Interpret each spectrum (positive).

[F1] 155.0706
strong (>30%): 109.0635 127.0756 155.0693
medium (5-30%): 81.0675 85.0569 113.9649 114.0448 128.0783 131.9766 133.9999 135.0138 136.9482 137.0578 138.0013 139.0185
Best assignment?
Mass differences fit CO to 127.0756. Likely formula C8H10O3 ([M+H]+, ion C8H11O3+). RT = 2.7 min.
Structure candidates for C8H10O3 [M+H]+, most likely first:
0.12 Nemanifuranone A, CC=CC1=C(C)C(=O)C(O)O1
0.05 Nemanilactone A, CC=CC1=C(C)C(O)C(=O)O1
0.03 4-hydroxy-5-methyl-2-propylidenefuran-3-one, CCC=C1OC(C)=C(O)C1=O
0.80 other

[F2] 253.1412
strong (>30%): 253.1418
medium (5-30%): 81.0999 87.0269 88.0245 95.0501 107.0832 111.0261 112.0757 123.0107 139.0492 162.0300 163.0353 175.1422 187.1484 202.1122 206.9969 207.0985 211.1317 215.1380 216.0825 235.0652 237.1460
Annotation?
Mass differences fit C2H2O to 211.1317, C2H6O to 207.0985, C6H10O4 to 107.0832. Tentative composition C12H22NaO4+. This scan alone may not settle the call. RT = 3.0 min

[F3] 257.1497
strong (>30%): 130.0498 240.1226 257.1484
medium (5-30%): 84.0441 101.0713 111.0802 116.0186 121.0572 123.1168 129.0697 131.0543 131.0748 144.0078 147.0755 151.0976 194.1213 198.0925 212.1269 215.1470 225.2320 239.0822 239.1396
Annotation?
Mass differences fit NH3 to 240.1226, H2O to 239.1396, CH3NO to 212.1269. Likely formula C12H20N2O4 ([M+H]+, ion C12H21N2O4+). Likely class: Carboxylic acids and derivatives. RT = 2.7 min.
Structure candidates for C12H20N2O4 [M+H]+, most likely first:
0.20 5-amino-2-(3-methylidenehexanoylamino)-5-oxopentanoic acid, C=C(CCC)CC(=O)NC(CCC(N)=O)C(=O)O
0.05 N(2)-[(2E)-3-methylhex-2-enoyl]-glutamine, CCCC(C)=CC(=O)NC(CCC(N)=O)C(=O)O
0.05 5-amino-2-(hept-2-enoylamino)-5-oxopentanoic acid, CCCCC=CC(=O)NC(CCC(N)=O)C(=O)O (in silico)
0.70 other

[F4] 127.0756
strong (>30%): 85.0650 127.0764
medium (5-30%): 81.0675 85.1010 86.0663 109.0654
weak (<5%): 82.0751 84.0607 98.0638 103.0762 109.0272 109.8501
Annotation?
Mass differences fit H2O to 109.0654, C2H2O to 85.0650. Likely formula C7H10O2 ([M+H]+, ion C7H11O2+). This scan alone may not settle the call. RT = 2.6 min.
Structure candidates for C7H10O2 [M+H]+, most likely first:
0.42 5-methylhex-4-ene-2,3-dione, CC(=O)C(=O)C=C(C)C
0.11 3-methylhex-3-ene-2,5-dione, CC(=O)C=C(C)C(C)=O
0.04 hept-3-ene-2,6-dione, CC(=O)C=CCC(C)=O
0.43 other

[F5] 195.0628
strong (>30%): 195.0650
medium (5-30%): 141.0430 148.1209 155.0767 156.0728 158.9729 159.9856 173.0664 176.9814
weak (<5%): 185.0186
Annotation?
Composition C8H12NaO4+; not identified further. Another ion of the same compound would help confirm this. RT = 2.7 min

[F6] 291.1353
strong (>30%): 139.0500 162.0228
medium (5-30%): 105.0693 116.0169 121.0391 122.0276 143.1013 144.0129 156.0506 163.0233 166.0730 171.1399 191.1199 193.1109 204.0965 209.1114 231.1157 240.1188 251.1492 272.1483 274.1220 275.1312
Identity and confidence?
Mass differences fit C2H4O2 to 231.1157. Small ions: 171.1399 C10H19O2+. No formula scored well. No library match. RT = 2.9 min

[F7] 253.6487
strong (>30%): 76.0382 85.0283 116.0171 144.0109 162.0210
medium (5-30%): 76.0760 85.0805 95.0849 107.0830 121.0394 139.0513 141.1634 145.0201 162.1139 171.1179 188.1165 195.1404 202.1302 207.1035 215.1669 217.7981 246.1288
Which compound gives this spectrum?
No formula scored well. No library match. RT = 3.1 min

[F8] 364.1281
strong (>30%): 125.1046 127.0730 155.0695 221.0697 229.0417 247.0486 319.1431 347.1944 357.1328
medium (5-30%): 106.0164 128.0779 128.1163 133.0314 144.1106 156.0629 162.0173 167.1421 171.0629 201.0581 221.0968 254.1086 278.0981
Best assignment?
No formula scored well. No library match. RT = 2.6 min

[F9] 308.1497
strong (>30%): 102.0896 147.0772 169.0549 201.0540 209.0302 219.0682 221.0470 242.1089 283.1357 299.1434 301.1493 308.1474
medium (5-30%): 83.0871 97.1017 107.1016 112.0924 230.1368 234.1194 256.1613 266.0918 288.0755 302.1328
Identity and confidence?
Tentative composition C16H22NO5+. Another ion of the same compound would help confirm this. Some main peaks are unassigned, so the spectrum may be mixed. RT = 2.8 min

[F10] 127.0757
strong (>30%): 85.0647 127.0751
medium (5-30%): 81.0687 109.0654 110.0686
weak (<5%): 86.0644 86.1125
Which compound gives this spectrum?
Mass differences fit H2O to 109.0654, C2H2O to 85.0647. Likely formula C7H10O2 ([M+H]+, ion C7H11O2+). RT = 2.6 min

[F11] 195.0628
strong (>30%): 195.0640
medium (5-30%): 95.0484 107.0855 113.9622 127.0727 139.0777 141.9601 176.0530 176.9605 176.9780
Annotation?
Composition C8H12NaO4+; not identified further. Another ion of the same compound would help confirm this. RT = 2.9 min

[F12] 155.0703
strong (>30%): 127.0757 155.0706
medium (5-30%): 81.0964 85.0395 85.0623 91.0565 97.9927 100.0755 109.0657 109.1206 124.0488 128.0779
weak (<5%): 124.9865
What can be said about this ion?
Mass differences fit CO to 127.0757, CH2O2 to 109.0657. Likely formula C8H10O3 ([M+H]+, ion C8H11O3+). RT = 2.7 min.
Structure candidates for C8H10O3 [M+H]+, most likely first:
0.17 5-ethylidene-3,3-dimethyloxolane-2,4-dione, CC=C1OC(=O)C(C)(C)C1=O
0.14 formyl 3-cyclopropyl-2-methylprop-2-enoate, CC(=CC1CC1)C(=O)OC=O
0.14 3a,4,5,6-tetrahydro-1,3-benzodioxole-4-carbaldehyde, O=CC1CCC=C2OCOC21
0.04 3-but-1-en-2-yloxolane-2,5-dione, C=C(CC)C1CC(=O)OC1=O
0.51 other

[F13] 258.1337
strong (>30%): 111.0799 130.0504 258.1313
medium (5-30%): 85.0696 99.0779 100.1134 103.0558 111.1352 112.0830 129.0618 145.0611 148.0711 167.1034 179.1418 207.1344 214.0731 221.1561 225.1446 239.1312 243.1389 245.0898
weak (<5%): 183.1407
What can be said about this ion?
Likely formula C12H19NO5 ([M+H]+, ion C12H20NO5+). Likely class: Carboxylic acids and derivatives. This scan alone may not settle the call. RT = 3.1 min.
Structure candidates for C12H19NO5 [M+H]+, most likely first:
0.14 2-[[(E)-hept-5-enoyl]amino]pentanedioic acid, CC=CCCCC(=O)NC(CCC(=O)O)C(=O)O
0.13 2-(hept-6-enoylamino)pentanedioic acid, C=CCCCCC(=O)NC(CCC(=O)O)C(=O)O
0.09 2-[[(E)-hept-2-enoyl]amino]pentanedioic acid, CCCCC=CC(=O)NC(CCC(=O)O)C(=O)O
0.64 other

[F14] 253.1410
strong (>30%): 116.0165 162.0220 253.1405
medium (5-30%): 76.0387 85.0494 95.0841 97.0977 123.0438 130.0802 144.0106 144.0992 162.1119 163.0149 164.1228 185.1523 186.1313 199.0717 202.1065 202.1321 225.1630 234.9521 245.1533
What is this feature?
Tentative composition C12H22NaO4+. This scan alone may not settle the call. Some main peaks are unassigned, so the spectrum may be mixed. RT = 3.1 min

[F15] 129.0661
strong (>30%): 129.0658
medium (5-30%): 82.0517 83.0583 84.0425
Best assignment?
Tentative composition C5H9N2O2+. Possibly formed in the source. RT = 2.8 min

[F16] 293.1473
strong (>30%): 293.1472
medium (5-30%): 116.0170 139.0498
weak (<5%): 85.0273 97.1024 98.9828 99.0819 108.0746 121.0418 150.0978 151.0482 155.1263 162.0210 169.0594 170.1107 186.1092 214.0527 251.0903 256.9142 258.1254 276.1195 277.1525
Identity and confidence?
Mass differences fit NH3 to 276.1195. Likely formula C13H22N2O4 ([M+Na]+, ion C13H22N2NaO4+). Likely class: Carboxylic acids and derivatives. Another ion of the same compound would help confirm this. RT = 3.1 min

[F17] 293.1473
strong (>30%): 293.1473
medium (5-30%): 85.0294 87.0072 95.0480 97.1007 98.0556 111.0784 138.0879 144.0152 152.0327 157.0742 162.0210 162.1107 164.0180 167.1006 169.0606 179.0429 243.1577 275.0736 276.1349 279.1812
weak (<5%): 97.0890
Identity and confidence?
Likely formula C13H22N2O4 ([M+Na]+, ion C13H22N2NaO4+). Another ion of the same compound would help confirm this. RT = 3.1 min

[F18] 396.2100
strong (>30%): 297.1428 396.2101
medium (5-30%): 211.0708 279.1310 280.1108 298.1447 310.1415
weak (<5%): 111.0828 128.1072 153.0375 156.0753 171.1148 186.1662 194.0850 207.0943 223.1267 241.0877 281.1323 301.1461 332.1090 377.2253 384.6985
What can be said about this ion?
Tentative composition C17H31N3NaO6+. Another ion of the same compound would help confirm this. RT = 3.0 min

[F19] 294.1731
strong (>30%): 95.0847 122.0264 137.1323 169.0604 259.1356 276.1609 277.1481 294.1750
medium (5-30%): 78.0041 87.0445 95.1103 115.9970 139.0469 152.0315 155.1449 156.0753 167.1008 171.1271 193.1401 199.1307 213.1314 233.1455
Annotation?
Mass differences fit NH3 to 277.1481, H2O to 276.1609, H2O + NH3 to 259.1356. Tentative composition C13H28NO4S+. RT = 3.0 min

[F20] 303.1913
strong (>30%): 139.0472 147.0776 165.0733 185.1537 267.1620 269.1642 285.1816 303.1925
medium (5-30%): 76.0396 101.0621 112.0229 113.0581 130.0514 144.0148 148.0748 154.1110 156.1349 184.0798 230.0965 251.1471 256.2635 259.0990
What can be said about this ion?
Mass differences fit H2O to 285.1816. Composition C14H27N2O5+; not identified further. This scan alone may not settle the call. RT = 3.1 min

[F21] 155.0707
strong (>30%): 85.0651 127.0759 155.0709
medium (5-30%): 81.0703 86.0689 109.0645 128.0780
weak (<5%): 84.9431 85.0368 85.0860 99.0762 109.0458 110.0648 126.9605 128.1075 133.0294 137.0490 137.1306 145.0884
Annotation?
Mass differences fit CO to 127.0759, CH2O2 to 109.0645. Composition C8H11O3+; not identified further. This scan alone may not settle the call. RT = 2.9 min

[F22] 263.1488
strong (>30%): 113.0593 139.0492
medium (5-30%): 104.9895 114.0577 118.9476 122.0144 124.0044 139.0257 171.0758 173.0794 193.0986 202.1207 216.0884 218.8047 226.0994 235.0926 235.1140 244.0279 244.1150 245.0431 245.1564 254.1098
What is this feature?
Tentative composition C12H23O6+. This scan alone may not settle the call. Some main peaks are unassigned, so the spectrum may be mixed. RT = 3.0 min

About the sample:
Organism: Homo sapiens
Acquired on: maXis
Clinical group: healthy
Method: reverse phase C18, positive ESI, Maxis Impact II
Time: Week 7
Material: skin swab, armpit
Data set: Lululemon clothes study
Accession: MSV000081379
